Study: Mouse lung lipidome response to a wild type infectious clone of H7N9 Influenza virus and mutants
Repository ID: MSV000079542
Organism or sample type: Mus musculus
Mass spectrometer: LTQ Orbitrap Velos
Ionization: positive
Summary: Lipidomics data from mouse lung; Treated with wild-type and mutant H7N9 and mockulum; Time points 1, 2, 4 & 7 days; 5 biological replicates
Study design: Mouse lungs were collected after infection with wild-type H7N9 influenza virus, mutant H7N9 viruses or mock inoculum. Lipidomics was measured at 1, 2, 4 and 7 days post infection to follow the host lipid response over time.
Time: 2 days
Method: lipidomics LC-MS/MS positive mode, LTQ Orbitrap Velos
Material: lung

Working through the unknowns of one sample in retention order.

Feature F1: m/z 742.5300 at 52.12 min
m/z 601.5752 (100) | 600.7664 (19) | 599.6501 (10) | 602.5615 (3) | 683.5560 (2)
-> The ion is C41H75NO8P+. The selected precursor is its M+2 isotope peak.

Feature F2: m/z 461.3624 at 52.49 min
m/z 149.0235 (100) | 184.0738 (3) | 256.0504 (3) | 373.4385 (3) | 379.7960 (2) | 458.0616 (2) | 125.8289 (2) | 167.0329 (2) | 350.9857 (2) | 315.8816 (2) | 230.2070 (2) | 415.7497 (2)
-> Ion formula probably C29H49O4+. A better scan would help confirm this.
Peak assignments: 149.0235 = C8H5O3+
Chance of each structure for C29H48O4 [M+H]+: 1-O-decyl 2-O-undecyl benzene-1,2-dicarboxylate, CCCCCCCCCCCOC(=O)c1ccccc1C(=O)OCCCCCCCCCC 12% | 1-O-decyl 2-O-(9-methyldecyl) benzene-1,2-dicarboxylate, CCCCCCCCCCOC(=O)c1ccccc1C(=O)OCCCCCCCCC(C)C 5% | 1-O-hexadecyl 2-O-(3-methylbutyl) benzene-1,2-dicarboxylate, CCCCCCCCCCCCCCCCOC(=O)c1ccccc1C(=O)OCCC(C)C 4% | 2-O-(8-methylnonyl) 1-O-undecyl benzene-1,2-dicarboxylate, CCCCCCCCCCCOC(=O)c1ccccc1C(=O)OCCCCCCCC(C)C 3% | 2-O-hexan-3-yl 1-O-pentadecyl benzene-1,2-dicarboxylate, CCCCCCCCCCCCCCCOC(=O)c1ccccc1C(=O)OC(CC)CCC 3% | other 73%

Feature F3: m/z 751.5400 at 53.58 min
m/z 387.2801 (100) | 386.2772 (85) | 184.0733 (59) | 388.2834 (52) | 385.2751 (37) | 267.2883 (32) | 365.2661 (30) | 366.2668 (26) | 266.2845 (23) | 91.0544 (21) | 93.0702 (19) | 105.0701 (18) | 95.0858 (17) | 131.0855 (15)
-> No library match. No confident formula. Low-mass fragments fit 131.0855 C10H11+, 105.0701 C8H9+, 95.0858 C7H11+, 93.0702 C7H9+, 91.0544 C7H7+. Often a marker: 91.0544 (benzyl or tropylium); isomers are possible.

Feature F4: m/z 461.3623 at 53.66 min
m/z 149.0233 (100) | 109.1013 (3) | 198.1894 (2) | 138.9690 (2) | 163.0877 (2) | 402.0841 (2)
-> Ion formula probably C29H49O4+. Class: Benzene and substituted derivatives.
Peak assignments: 149.0233 = C8H5O3+
Chance of each structure for C29H48O4 [M+H]+: 1-O-decyl 2-O-undecyl benzene-1,2-dicarboxylate, CCCCCCCCCCCOC(=O)c1ccccc1C(=O)OCCCCCCCCCC 17% | 1-O-decyl 2-O-(9-methyldecyl) benzene-1,2-dicarboxylate, CCCCCCCCCCOC(=O)c1ccccc1C(=O)OCCCCCCCCC(C)C 7% | 1-O-hexadecyl 2-O-(3-methylbutyl) benzene-1,2-dicarboxylate, CCCCCCCCCCCCCCCCOC(=O)c1ccccc1C(=O)OCCC(C)C 5% | 2-O-(8-methylnonyl) 1-O-undecyl benzene-1,2-dicarboxylate, CCCCCCCCCCCOC(=O)c1ccccc1C(=O)OCCCCCCCC(C)C 4% | 2-O-hexan-3-yl 1-O-pentadecyl benzene-1,2-dicarboxylate, CCCCCCCCCCCCCCCOC(=O)c1ccccc1C(=O)OC(CC)CCC 4% | other 63%

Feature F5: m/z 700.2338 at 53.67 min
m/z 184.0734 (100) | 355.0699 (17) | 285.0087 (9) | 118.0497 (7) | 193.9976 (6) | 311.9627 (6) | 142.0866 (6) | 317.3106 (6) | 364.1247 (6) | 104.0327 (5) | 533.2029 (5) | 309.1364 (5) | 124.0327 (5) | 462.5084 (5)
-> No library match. No confident formula. Low-mass fragments fit 142.0866 C7H12NO2+, 118.0497 C4H8NO3+.

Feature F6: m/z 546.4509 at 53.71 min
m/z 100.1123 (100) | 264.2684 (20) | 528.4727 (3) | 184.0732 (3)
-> Ion formula probably C34H60NO4+.
Peak assignments: 100.1123 = C6H14N+ | 264.2684 = C18H34N+

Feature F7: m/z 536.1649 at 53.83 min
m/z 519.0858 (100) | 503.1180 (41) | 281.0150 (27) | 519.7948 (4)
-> Likely siloxane background ion. A better scan would help confirm this.

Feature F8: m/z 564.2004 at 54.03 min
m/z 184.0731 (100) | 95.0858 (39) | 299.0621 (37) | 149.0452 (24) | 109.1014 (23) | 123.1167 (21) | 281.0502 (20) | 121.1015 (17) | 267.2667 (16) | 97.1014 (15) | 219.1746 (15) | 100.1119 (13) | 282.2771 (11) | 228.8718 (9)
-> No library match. No confident formula. Low-mass fragments fit 123.1167 C9H15+, 121.1015 C9H13+, 109.1014 C8H13+, 100.1119 C6H14N+, 97.1014 C7H13+, 95.0858 C7H11+.

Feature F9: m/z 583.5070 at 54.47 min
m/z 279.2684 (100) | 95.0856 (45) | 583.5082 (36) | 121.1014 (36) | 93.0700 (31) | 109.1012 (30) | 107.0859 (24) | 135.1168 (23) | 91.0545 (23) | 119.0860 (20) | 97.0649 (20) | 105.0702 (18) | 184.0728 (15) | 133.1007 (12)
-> Ion formula probably C39H67O3+.
Peak assignments: 91.0545 = C7H7+ | 93.0700 = C7H9+ | 95.0856 = C7H11+ | 97.0649 = C6H9O+ | 105.0702 = C8H9+ | 107.0859 = C8H11+ | 109.1012 = C8H13+ | 119.0860 = C9H11+ | 121.1014 = C9H13+ | 133.1007 = C10H13+ | 135.1168 = C10H15+ | 279.2684 = C19H35O+ | 583.5082 = C39H67O3+ (precursor)

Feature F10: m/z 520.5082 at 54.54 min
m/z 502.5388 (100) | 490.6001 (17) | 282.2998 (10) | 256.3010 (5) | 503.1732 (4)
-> The ion is C34H66NO2+. A better scan would help confirm this. Much of the strong signal is not assigned to this ion.

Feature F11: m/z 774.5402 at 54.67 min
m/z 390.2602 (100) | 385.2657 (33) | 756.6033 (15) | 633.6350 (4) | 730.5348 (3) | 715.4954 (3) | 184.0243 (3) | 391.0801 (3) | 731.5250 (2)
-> The ion is C45H77NO7P+. A better scan would help confirm this.

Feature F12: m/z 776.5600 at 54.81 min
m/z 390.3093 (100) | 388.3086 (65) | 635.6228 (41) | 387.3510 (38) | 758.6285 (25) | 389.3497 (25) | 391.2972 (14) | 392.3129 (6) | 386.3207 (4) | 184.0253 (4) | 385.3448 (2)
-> Ion formula probably C45H79NO7P+.

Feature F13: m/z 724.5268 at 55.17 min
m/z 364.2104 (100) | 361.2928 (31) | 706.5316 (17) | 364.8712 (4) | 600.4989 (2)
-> The ion is C41H75NO7P+. A better scan would help confirm this.

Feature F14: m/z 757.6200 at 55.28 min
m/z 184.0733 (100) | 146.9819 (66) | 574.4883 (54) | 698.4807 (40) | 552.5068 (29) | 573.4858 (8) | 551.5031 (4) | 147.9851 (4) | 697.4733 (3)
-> Lipid SM 38:2;O2 (C43H85N2O6P, [M+H]+); chains and positions are not fixed.

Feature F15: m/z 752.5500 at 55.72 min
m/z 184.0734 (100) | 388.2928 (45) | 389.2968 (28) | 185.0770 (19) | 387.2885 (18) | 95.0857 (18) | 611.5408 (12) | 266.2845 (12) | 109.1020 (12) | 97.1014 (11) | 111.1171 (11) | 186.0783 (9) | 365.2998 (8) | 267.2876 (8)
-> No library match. No confident formula. Low-mass fragments fit 111.1171 C8H15+, 109.1020 C8H13+, 97.1014 C7H13+, 95.0857 C7H11+.

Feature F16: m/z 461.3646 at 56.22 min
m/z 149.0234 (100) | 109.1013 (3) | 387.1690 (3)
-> Tentatively 1-O-decyl 2-O-(9-methyldecyl) benzene-1,2-dicarboxylate, CCCCCCCCCCOC(=O)c1ccccc1C(=O)OCCCCCCCCC(C)C or a related isomer (C29H48O4, [M+H]+). Class: Benzene and substituted derivatives.
Peak assignments: 149.0234 = C8H5O3+
Chance of each structure for C29H48O4 [M+H]+: 1-O-decyl 2-O-undecyl benzene-1,2-dicarboxylate, CCCCCCCCCCCOC(=O)c1ccccc1C(=O)OCCCCCCCCCC 25% | CCCCCCCCCCCCCCOC(=O)c1ccccc1C(=O)OC(C(C)C)C(C)C 4% | 2-O-heptan-2-yl 1-O-tetradecyl benzene-1,2-dicarboxylate, CCCCCCCCCCCCCCOC(=O)c1ccccc1C(=O)OC(C)CCCCC 3% | 1-O-decyl 2-O-(9-methyldecyl) benzene-1,2-dicarboxylate, CCCCCCCCCCOC(=O)c1ccccc1C(=O)OCCCCCCCCC(C)C 3% | other 65%

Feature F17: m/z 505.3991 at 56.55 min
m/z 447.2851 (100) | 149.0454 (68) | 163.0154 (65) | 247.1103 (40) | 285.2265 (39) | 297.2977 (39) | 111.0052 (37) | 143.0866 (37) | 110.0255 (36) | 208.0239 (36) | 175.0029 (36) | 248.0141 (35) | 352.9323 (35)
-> Ion formula probably C30H53N2O4+. A better scan would help confirm this.

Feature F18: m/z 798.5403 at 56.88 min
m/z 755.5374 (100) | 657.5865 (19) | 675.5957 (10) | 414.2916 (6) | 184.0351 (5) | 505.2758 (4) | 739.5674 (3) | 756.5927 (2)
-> C45H78NNaO7P+; most likely C45H78NO7P as [M+Na]+. No structure assigned. Class: Glycerophospholipids. A better scan would help confirm this.
Peak assignments: 675.5957 = C44H78NNaO2+• | 755.5374 = C44H77NaO6P+ (HNCO lost)

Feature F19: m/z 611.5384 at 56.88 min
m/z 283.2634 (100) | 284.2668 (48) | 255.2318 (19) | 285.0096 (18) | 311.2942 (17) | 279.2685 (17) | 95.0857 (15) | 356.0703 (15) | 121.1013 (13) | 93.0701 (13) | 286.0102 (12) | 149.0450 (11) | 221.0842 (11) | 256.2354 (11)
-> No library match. No confident formula. Low-mass fragments fit 121.1013 C9H13+, 95.0857 C7H11+, 93.0701 C7H9+.

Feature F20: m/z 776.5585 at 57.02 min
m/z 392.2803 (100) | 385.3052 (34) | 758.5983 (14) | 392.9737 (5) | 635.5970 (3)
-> The ion is C45H79NO7P+. Class: Glycerophospholipids. A better scan would help confirm this.
Peak assignments: 392.2803 = C23H38NO4+

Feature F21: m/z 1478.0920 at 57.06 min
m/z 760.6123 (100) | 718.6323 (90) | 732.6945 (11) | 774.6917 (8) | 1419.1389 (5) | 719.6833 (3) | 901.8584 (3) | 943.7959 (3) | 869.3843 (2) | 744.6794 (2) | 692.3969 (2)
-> Ion formula probably C82H156N2NaO14P2+. This ion alone may not settle the call. Much of the strong signal is not assigned to this ion.

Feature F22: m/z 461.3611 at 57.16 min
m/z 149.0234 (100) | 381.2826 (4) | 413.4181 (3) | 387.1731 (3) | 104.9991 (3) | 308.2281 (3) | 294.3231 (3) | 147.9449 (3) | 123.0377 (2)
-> Ion formula probably C29H49O4+.
Peak assignments: 149.0234 = C8H5O3+
Chance of each structure for C29H48O4 [M+H]+: 1-O-decyl 2-O-undecyl benzene-1,2-dicarboxylate, CCCCCCCCCCCOC(=O)c1ccccc1C(=O)OCCCCCCCCCC 16% | 1-O-decyl 2-O-(9-methyldecyl) benzene-1,2-dicarboxylate, CCCCCCCCCCOC(=O)c1ccccc1C(=O)OCCCCCCCCC(C)C 4% | 1-O-hexadecyl 2-O-(3-methylbutyl) benzene-1,2-dicarboxylate, CCCCCCCCCCCCCCCCOC(=O)c1ccccc1C(=O)OCCC(C)C 4% | other 76%

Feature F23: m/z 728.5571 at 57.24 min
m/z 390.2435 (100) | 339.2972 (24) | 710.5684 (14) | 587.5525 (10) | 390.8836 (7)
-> The ion is C41H79NO7P+. A better scan would help confirm this.

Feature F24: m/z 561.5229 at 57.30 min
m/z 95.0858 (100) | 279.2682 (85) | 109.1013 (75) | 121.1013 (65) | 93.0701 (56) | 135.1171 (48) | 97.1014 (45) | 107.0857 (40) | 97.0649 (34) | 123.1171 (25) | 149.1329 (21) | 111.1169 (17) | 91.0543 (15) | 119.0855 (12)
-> C37H69O3+; most likely C37H68O3 as [M+H]+. No structure assigned.
Peak assignments: 91.0543 = C7H7+ | 93.0701 = C7H9+ | 95.0858 = C7H11+ | 97.0649 = C6H9O+ | 97.1014 = C7H13+ | 107.0857 = C8H11+ | 109.1013 = C8H13+ | 111.1169 = C8H15+ | 119.0855 = C9H11+ | 121.1013 = C9H13+ | 123.1171 = C9H15+ | 135.1171 = C10H15+ | 149.1329 = C11H17+ | 279.2682 = C19H35O+

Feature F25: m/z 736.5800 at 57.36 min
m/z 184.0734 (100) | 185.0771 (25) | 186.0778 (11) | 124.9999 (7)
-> Tentatively the lipid PC O-32:0;O (C40H82NO8P, [M+H]+).
Peak assignments: 124.9999 = C2H6O4P+ | 184.0734 = C5H15NO4P+

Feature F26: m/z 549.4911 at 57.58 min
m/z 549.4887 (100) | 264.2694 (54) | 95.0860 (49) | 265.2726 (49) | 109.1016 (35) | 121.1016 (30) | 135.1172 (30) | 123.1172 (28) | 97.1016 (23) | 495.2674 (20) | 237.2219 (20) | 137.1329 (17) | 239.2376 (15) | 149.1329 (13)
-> Ion formula probably C35H65O4+. A better scan would help confirm this.
Peak assignments: 95.0860 = C7H11+ | 97.1016 = C7H13+ | 109.1016 = C8H13+ | 121.1016 = C9H13+ | 123.1172 = C9H15+ | 135.1172 = C10H15+ | 137.1329 = C10H17+ | 149.1329 = C11H17+ | 237.2219 = C16H29O+ | 239.2376 = C16H31O+ | 549.4887 = C35H65O4+ (precursor)

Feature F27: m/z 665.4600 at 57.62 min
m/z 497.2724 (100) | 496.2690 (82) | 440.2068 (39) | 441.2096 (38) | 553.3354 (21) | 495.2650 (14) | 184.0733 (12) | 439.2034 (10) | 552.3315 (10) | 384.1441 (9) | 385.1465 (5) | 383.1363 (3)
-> Ion formula probably C42H64O4P+. The selected precursor is its M+2 isotope peak.

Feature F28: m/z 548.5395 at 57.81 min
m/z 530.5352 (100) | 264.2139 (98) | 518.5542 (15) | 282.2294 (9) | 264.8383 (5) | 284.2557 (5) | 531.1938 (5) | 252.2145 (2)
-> The ion is C36H70NO2+. A better scan would help confirm this. Much of the strong signal is not assigned to this ion.

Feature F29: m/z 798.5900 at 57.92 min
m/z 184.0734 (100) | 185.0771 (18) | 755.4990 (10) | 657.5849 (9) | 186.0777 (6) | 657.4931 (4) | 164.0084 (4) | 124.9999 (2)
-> Ion formula probably C45H83NO8P+. The selected precursor is its M+2 isotope peak.
